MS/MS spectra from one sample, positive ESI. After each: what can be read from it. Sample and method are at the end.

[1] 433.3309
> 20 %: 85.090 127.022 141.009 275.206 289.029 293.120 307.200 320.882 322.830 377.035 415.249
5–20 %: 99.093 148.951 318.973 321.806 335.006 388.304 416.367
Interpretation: Best ion formula, uncertain: C27H45O4+. Some main peaks are unassigned, so the spectrum may be mixed. Retention 2207 s.

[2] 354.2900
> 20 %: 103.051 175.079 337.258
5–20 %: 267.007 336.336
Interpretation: Reads as siloxane background ion. A better scan would help confirm this. (p = 0.93). Retention 1747 s.

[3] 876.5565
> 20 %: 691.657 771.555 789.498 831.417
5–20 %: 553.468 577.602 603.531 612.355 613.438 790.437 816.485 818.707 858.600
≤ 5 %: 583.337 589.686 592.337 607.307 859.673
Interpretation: Best ion formula, uncertain: C45H83NO13P+. Another ion of the same compound would help confirm this. (p = 0.78). Retention 2389 s.
Fragment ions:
583.337 = C31H52O8P+
771.555 = C43H80O9P+
789.498 = C44H72NO9P+•

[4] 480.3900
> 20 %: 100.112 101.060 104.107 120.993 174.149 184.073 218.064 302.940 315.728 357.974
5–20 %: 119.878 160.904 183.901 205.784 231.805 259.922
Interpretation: Low-mass fragments fit 104.107 C5H14NO+, 100.112 C6H14N+. Commonly read as 104.107 (choline), though other structures fit. Formula: undetermined. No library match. Retention 2337 s.

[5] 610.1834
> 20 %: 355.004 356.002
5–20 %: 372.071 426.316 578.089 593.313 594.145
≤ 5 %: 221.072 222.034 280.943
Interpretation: Reads as siloxane background ion. A better scan would help confirm this. (p = 0.93). Retention 1741 s.

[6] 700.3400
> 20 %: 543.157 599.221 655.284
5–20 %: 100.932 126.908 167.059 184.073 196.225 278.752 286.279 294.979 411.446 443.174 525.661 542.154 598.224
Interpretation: Neutral losses: C2H7N to 655.284. Formula: undetermined. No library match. Retention 1581 s.

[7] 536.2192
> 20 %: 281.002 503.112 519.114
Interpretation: Reads as siloxane background ion. A better scan would help confirm this. (p = 0.93). Retention 2120 s.

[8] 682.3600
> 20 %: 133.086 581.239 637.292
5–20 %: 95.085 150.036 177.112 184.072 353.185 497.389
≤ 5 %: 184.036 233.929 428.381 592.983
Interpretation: Low-mass fragments fit 133.086 C6H13O3+, 95.085 C7H11+. Commonly read as 133.086 (polyethylene glycol unit), though other structures fit. Formula: undetermined. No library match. Retention 1560 s.

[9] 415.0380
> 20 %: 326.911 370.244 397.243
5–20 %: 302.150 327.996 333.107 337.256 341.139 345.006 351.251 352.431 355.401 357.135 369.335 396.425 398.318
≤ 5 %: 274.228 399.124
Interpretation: Reads as inorganic or metal-containing ion. A better scan would help confirm this. (p = 0.77). Retention 1887 s.

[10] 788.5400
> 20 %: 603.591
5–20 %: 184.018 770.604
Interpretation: Best ion formula, uncertain: C42H79NO10P+. Retention 1787 s.

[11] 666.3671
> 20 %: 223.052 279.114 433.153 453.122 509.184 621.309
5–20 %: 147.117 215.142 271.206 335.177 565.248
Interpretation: Neutral losses: C2H7N to 621.309. Low-mass fragments fit 147.117 C11H15+. Ranked ion formulas (unconfirmed): C35H58NO7P2+, score 0.25. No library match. Retention 2139 s.

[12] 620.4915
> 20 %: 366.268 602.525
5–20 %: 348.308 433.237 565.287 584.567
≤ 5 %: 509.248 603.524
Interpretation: Composition C34H70NO6S+; not identified further. A better scan would help confirm this. Some main peaks are unassigned, so the spectrum may be mixed. Retention 2199 s.

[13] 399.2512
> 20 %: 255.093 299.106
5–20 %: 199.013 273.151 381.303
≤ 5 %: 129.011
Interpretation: Composition C18H40O7P+; not identified further. A better scan would help confirm this. Some main peaks are unassigned, so the spectrum may be mixed. Retention 1963 s.

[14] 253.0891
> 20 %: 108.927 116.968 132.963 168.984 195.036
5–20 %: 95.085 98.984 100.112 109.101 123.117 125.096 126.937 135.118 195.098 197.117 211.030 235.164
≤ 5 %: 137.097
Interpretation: Low-mass fragments fit 123.117 C9H15+, 109.101 C8H13+, 95.085 C7H11+. Formula: undetermined. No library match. Retention 2240 s.

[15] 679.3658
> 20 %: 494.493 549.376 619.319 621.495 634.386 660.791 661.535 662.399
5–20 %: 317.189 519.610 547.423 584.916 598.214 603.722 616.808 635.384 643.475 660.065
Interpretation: Best ion formula, uncertain: C34H56NaO12+. Some main peaks are unassigned, so the spectrum may be mixed. Retention 2069 s.

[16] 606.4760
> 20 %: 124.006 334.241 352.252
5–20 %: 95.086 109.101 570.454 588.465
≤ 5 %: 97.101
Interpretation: Ion C33H68NO6S+, likely [M+H]+ of C33H67NO6S; structure open. (p = 0.85). Retention 1944 s.
Fragment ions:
95.086 = C7H11+
97.101 = C7H13+
109.101 = C8H13+
124.006 = C2H6NO3S+
334.241 = C17H36NO3S+
352.252 = C17H38NO4S+
570.454 = C33H64NO4S+ (2 H2O lost)
588.465 = C33H66NO5S+ (H2O lost)
Chance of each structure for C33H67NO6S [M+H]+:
CC(C)CCCCCCCCCCCC(O)C(=O)NC(CS(=O)(=O)O)C(O)CCCCCCCCCCCC(C)C (in silico) (0.07)
CCCCCCCCCCCCCCC(O)C(=O)NC(CS(=O)(=O)O)C(O)CCCCCCCCCCCCCC (0.04)
not listed (0.89)

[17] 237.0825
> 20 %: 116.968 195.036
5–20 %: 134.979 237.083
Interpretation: Likely calcium adduct ion: CaC8H21O3S+. (p = 0.93). Retention 2041 s.

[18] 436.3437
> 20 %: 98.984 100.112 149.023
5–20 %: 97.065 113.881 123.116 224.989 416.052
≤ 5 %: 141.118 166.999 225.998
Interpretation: Low-mass fragments fit 123.116 C9H15+, 100.112 C6H14N+, 97.065 C6H9O+. Formula: undetermined. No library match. Retention 2072 s.

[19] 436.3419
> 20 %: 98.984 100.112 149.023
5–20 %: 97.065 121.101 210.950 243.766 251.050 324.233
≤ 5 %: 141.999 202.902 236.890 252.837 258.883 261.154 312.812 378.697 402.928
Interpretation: Low-mass fragments fit 121.101 C9H13+, 100.112 C6H14N+. Formula: undetermined. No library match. Retention 2212 s.

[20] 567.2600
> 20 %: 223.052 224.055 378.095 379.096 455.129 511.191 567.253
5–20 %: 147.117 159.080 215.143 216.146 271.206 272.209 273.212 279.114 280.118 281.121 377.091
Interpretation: Low-mass fragments fit 147.117 C11H15+. Formula: undetermined. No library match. Retention 2027 s.

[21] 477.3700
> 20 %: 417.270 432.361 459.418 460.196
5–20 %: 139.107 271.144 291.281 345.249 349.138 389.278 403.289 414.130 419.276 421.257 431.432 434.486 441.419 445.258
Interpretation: Best ion formula, uncertain: C28H49N2O4+. A better scan would help confirm this. Some main peaks are unassigned, so the spectrum may be mixed. Retention 2147 s.

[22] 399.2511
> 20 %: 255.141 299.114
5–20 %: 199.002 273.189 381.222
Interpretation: Composition C18H40O7P+; not identified further. A better scan would help confirm this. Some main peaks are unassigned, so the spectrum may be mixed. Retention 1692 s.

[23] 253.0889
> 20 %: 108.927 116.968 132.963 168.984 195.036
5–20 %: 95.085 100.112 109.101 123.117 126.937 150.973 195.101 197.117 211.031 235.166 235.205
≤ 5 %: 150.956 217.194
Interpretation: Low-mass fragments fit 123.117 C9H15+, 109.101 C8H13+, 95.085 C7H11+. Formula: undetermined. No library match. Retention 1877 s.

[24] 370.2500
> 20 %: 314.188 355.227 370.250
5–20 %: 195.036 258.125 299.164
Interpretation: Neutral losses: C4H8 to 314.188. Ranked ion formulas (unconfirmed): C20H37NO3P+, score 0.12. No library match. Retention 2174 s.

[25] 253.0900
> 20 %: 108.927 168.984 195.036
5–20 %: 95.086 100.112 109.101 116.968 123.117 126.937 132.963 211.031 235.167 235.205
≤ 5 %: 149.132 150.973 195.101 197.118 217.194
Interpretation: Low-mass fragments fit 123.117 C9H15+, 109.101 C8H13+, 95.086 C7H11+. Formula: undetermined. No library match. Retention 1482 s.

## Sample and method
Species: Mus musculus
Mass spectrometer: LTQ Orbitrap Velos
Method: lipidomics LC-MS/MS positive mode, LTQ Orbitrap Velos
Time: 1 days
Material: lung
Title: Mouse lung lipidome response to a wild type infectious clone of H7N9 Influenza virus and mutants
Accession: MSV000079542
